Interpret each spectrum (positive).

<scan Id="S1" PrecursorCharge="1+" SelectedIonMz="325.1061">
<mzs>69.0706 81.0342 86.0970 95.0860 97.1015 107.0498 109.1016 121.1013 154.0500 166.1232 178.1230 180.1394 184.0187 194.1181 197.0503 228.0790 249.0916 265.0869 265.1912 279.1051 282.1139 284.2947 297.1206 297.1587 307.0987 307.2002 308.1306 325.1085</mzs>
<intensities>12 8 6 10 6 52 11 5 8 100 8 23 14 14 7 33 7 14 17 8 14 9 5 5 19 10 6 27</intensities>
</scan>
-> Tentative composition C19H17O5+. Observed at 665 s.

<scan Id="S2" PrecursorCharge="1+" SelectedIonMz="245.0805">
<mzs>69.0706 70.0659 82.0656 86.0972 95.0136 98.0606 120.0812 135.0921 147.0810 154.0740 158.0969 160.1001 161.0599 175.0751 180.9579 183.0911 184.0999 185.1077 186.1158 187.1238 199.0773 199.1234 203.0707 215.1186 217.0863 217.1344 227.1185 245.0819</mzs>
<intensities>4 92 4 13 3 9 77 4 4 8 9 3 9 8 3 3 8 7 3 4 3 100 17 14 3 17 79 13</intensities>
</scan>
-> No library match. No formula scored well. Losses from the precursor: C2H2O to 203.0707. Fragments with one fitting formula: 98.0606 C5H8NO+, 86.0972 C5H12N+, 70.0659 C4H8N+. Observed at 663 s.

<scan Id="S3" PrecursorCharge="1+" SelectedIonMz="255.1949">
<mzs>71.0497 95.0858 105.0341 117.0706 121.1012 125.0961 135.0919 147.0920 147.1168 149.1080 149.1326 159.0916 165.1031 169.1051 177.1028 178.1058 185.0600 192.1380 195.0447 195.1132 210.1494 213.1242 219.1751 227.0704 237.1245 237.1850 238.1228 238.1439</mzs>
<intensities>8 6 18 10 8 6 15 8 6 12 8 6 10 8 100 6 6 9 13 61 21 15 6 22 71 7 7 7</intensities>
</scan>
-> Tentative composition C15H27O3+. Another ion of the same compound would help confirm this. Some main peaks are unassigned, so the spectrum may be mixed. Observed at 663 s.

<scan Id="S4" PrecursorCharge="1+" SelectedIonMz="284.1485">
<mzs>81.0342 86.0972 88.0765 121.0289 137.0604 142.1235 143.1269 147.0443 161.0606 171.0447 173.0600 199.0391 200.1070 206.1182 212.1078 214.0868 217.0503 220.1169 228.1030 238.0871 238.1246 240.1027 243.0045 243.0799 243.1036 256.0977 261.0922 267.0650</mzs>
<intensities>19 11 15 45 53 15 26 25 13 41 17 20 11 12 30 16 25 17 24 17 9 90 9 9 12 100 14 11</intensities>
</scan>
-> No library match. No formula scored well. Fragments with one fitting formula: 142.1235 C8H16NO+, 137.0604 C8H9O2+, 88.0765 C4H10NO+, 86.0972 C5H12N+, 81.0342 C5H5O+. Observed at 664 s.

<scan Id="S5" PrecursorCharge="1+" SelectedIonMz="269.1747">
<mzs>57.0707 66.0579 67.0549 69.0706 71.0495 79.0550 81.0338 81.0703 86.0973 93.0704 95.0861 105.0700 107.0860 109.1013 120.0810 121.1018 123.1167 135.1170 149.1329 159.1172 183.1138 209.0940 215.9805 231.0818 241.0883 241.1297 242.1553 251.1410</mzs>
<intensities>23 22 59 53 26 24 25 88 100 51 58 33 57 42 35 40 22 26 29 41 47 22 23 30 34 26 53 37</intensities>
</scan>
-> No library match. No formula scored well. Losses from the precursor: C6H10O4 to 123.1167. Fragments with one fitting formula: 107.0860 C8H11+, 95.0861 C7H11+, 86.0973 C5H12N+, 81.0703 C6H9+, 67.0549 C5H7+. Observed at 664 s.

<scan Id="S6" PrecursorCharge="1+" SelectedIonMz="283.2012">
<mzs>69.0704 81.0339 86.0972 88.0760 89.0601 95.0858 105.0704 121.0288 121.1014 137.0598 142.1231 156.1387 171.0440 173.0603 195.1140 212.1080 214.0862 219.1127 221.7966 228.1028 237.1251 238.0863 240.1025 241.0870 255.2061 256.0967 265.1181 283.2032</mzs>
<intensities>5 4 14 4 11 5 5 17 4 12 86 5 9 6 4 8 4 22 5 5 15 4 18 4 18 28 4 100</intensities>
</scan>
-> C15H27N2O3+; most likely C15H26N2O3 as [M+H]+. No structure assigned. This scan alone may not settle the call. Observed at 663 s.

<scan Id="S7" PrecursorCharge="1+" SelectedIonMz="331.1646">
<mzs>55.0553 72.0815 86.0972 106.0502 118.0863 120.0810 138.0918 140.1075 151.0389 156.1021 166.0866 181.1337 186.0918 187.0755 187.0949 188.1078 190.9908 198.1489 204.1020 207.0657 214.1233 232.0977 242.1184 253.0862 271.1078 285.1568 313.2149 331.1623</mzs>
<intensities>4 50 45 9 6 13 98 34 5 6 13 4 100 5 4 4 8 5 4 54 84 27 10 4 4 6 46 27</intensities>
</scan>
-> Tentative composition C18H23N2O4+. This scan alone may not settle the call. Observed at 664 s.

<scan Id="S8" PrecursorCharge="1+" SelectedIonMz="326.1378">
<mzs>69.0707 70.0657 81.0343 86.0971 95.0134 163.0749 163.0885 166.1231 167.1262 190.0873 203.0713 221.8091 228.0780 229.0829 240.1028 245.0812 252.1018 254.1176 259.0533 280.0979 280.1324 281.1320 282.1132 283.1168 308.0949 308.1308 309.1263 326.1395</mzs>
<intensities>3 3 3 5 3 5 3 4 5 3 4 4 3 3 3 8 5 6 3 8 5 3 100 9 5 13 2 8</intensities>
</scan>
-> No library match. Tentative formulas, best first: C19H20NO4+ 0.87. Top candidate: [M+H]+ of C19H19NO4. Observed at 663 s.

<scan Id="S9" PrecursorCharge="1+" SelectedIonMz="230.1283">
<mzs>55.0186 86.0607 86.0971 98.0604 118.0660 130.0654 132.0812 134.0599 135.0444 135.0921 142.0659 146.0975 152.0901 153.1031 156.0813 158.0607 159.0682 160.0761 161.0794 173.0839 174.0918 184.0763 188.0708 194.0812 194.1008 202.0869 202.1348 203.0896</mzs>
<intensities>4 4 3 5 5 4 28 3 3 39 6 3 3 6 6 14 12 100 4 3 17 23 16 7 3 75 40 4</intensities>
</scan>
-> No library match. No formula scored well. Losses from the precursor: CO to 202.1348. Fragments with one fitting formula: 156.0813 C11H10N+, 153.1031 C8H13N2O+, 142.0659 C10H8N+, 135.0921 C8H11N2+, 132.0812 C9H10N+. Observed at 666 s.

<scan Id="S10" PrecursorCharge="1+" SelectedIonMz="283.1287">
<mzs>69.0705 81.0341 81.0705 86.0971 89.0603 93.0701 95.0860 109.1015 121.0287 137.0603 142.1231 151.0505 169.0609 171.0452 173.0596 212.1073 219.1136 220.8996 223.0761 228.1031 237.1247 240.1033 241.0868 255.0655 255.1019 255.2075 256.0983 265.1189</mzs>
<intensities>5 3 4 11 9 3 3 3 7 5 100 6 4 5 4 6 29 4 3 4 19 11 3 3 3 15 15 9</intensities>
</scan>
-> Tentative composition C13H19N2O5+. The call may need more than this one scan. Observed at 664 s.

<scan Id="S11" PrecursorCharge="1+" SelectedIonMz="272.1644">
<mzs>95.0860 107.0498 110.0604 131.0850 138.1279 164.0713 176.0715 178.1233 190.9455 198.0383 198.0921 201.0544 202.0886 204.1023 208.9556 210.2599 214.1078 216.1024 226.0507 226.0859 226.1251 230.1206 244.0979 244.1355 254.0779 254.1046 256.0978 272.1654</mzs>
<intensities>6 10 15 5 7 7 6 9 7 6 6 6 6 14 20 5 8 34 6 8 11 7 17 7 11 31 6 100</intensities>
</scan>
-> C17H22NO2+; most likely C17H21NO2 as [M+H]+. No structure assigned. Observed at 665 s.

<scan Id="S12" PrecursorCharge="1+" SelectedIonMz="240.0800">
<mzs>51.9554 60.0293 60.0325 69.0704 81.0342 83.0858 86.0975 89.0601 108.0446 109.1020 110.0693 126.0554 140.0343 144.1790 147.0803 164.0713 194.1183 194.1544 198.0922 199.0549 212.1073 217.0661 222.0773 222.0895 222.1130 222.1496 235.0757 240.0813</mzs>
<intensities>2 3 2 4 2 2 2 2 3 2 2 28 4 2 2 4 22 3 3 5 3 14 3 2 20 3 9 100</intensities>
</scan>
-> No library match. No formula scored well. Fragments with one fitting formula: 126.0554 C6H8NO2+, 108.0446 C6H6NO+, 83.0858 C6H11+, 81.0342 C5H5O+, 69.0704 C5H9+. Observed at 663 s.

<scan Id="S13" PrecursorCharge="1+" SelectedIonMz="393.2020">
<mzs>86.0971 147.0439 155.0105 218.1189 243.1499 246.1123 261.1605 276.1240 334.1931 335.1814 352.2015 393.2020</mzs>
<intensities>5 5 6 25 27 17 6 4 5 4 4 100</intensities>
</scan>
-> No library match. No formula scored well. Losses from the precursor: C5H8O4 to 261.1605. Fragments with one fitting formula: 86.0971 C5H12N+. Observed at 663 s.

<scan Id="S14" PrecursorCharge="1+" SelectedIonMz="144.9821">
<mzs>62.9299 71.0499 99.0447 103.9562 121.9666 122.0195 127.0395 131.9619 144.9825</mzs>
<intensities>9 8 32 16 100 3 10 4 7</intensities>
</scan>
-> Likely inorganic or metal-containing ion. Observed at 664 s.

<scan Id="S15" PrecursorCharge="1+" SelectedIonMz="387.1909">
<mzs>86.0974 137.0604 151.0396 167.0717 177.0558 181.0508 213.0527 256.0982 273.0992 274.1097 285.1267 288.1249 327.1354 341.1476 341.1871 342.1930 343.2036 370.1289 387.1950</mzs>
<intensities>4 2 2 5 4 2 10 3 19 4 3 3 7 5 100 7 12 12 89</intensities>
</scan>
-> C21H27N2O5+; most likely C21H26N2O5 as [M+H]+. No structure assigned. Observed at 663 s.

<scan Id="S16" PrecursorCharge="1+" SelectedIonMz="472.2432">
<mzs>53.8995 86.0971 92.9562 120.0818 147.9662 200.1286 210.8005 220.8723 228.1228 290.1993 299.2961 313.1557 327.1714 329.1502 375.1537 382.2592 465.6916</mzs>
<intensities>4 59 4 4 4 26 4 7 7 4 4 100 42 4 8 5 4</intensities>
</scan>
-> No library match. Tentative formulas, best first: C21H40NNaO7P+ 0.41. Fragments with one fitting formula: 86.0971 C5H12N+. Observed at 662 s.

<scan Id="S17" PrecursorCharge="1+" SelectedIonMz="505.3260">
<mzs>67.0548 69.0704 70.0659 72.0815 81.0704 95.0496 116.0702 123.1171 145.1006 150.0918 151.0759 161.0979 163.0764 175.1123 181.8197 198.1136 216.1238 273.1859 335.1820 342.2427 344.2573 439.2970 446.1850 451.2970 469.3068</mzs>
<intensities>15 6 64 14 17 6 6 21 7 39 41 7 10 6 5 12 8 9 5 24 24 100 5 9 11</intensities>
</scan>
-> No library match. Tentative formulas, best first: C28H45N2O6+ 0.30. Losses from the precursor: 2 H2O to 469.3068. Fragments with one fitting formula: 150.0918 C9H12NO+, 123.1171 C9H15+, 81.0704 C6H9+, 70.0659 C4H8N+, 67.0548 C5H7+. Observed at 664 s.

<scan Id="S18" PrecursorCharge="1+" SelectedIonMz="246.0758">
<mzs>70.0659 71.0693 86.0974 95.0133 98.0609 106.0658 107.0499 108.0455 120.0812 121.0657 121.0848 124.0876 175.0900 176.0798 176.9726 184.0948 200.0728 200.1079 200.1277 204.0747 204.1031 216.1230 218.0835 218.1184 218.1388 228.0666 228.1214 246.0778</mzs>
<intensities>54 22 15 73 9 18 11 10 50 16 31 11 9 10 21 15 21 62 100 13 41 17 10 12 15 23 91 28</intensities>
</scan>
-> Tentative composition C13H12NO4+. Observed at 663 s.

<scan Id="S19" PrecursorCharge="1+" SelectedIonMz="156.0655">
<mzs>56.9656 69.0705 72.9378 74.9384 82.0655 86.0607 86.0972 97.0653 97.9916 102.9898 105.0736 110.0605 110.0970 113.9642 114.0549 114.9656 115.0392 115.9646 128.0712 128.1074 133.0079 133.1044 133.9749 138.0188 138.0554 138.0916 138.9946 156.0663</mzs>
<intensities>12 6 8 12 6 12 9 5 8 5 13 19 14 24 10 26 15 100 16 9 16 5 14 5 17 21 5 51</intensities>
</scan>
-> Tentative composition C7H10NO3+. The call may need more than this one scan. Observed at 664 s.

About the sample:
Source given for the study: cereal vinegar sediment (food)
Acquired on: Q Exactive HF-X
Method: positive mode, HSS T3, Q Exactive HF-X
Extract: 80% methanol
Material: cereal vinegar sediment
Title: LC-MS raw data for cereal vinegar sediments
Keywords: cereal vinegar sediment, LC-MS
